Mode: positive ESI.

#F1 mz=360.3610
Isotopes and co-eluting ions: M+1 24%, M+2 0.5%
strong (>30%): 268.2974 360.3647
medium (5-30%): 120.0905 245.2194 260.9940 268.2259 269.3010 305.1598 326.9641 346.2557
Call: Best ion formula, uncertain: C25H46N+. Observed at 1.0 min. Collision energy 15.

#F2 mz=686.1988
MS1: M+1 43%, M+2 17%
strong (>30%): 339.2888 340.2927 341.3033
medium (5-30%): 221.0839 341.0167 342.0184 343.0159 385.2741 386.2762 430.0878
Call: Unassigned. Observed at 1.2 min. Collision energy 15.

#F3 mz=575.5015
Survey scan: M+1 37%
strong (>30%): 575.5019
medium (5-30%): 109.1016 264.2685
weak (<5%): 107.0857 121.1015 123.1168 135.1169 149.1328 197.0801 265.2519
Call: Composition C37H67O4+; not identified further. Likely class: Glycerolipids. Estimated probability 0.96. Observed at 1.2 min. Collision energy 15.
Fragment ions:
107.0857 C8H11+
109.1016 C8H13+
121.1015 C9H13+
123.1168 C9H15+
135.1169 C10H15+
149.1328 C11H17+
197.0801 C10H13O4+
265.2519 C18H33O+
575.5019 C37H67O4+ precursor

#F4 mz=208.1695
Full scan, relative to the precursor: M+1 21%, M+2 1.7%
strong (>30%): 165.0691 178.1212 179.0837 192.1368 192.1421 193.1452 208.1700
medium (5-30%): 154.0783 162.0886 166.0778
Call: Best ion formula, uncertain: C13H22NO+. Observed at 1.2 min. Collision energy 15.

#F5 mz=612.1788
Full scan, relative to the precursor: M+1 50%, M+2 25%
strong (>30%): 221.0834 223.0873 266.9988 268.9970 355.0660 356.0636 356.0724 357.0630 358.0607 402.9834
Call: Reads as siloxane background ion. This scan alone may not settle the call. Estimated probability 0.93. Observed at 0.5 min. Collision energy 15.

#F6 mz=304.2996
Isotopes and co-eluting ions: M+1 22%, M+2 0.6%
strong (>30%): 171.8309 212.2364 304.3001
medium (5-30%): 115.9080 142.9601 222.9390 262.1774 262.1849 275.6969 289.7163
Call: Tentatively Benzododecinium, CCCCCCCCCCCC[N+](C)(C)Cc1ccccc1 or a related isomer (C21H38N, [M]+). Observed at 0.3 min. Collision energy 15.

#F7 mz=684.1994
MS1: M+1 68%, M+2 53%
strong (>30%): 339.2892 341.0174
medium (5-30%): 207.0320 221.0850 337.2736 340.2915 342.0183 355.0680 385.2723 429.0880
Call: Reads as siloxane background ion. Estimated probability 0.95. Observed at 1.2 min. Collision energy 15.

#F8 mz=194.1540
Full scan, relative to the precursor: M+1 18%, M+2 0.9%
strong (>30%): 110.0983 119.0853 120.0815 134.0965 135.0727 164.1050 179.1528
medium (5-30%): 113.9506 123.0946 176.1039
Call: Best ion formula, uncertain: C12H20NO+. This scan alone may not settle the call. Much of the strong signal is not assigned to this ion. Observed at 0.3 min. Collision energy 15.

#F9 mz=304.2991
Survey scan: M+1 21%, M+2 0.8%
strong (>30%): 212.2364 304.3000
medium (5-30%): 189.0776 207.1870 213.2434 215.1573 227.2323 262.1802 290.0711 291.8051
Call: Tentatively Benzododecinium, CCCCCCCCCCCC[N+](C)(C)Cc1ccccc1 or a related isomer (C21H38N, [M]+). Likely class: Benzene and substituted derivatives. Estimated probability 0.57. Observed at 0.9 min. Collision energy 15.
Fragment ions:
212.2364 C14H30N+ (C7H8 lost)
304.3000 C21H38N+ precursor
Ranked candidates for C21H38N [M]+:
Benzododecinium, CCCCCCCCCCCC[N+](C)(C)Cc1ccccc1, p=57%
other, p=43%

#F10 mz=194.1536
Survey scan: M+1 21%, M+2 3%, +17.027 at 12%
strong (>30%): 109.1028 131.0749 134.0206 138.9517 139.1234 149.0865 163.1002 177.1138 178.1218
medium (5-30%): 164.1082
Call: Best ion formula, uncertain: C12H20NO+. Much of the strong signal is not assigned to this ion. Observed at 0.7 min. Collision energy 15.

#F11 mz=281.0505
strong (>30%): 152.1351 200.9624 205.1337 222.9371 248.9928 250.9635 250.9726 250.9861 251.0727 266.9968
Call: No annotation. Observed at 0.8 min. Collision energy 15.

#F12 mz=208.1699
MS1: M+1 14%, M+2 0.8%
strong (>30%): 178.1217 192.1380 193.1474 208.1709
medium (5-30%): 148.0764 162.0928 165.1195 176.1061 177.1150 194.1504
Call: Best ion formula, uncertain: C13H22NO+. Estimated probability 0.57. Observed at 0.1 min. Collision energy 15.
Fragment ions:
178.1217 C11H16NO+ (C2H6 lost)
192.1380 C12H18NO+ (CH4 lost)
193.1474 C12H19NO+•
208.1709 C13H22NO+ precursor
Ranked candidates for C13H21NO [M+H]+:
CC(C)(C)c1ccc(O)c(C(C)(C)C)n1 (in silico), p=13%
other, p=87%

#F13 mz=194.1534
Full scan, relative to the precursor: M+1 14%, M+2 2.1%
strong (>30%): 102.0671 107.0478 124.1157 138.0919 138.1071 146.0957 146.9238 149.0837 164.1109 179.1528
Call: Best ion formula, uncertain: C12H20NO+. Much of the strong signal is not assigned to this ion. Observed at 1.1 min. Collision energy 15.

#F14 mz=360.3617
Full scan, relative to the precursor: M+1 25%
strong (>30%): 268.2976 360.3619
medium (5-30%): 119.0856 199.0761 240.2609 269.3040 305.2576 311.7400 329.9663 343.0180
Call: Composition C25H46N+; not identified further. Observed at 0.4 min. Collision energy 15.

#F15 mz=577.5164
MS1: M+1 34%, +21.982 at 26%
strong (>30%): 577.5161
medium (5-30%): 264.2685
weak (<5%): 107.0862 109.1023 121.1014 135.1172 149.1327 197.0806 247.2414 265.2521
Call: Best ion formula, uncertain: C37H69O4+. Estimated probability 0.62. Observed at 1.2 min. Collision energy 15.
Fragment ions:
107.0862 C8H11+
109.1023 C8H13+
121.1014 C9H13+
135.1172 C10H15+
149.1327 C11H17+
197.0806 C10H13O4+
247.2414 C18H31+
265.2521 C18H33O+
577.5161 C37H69O4+ precursor

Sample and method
Acquired on: Waters SYNAPT G2-S
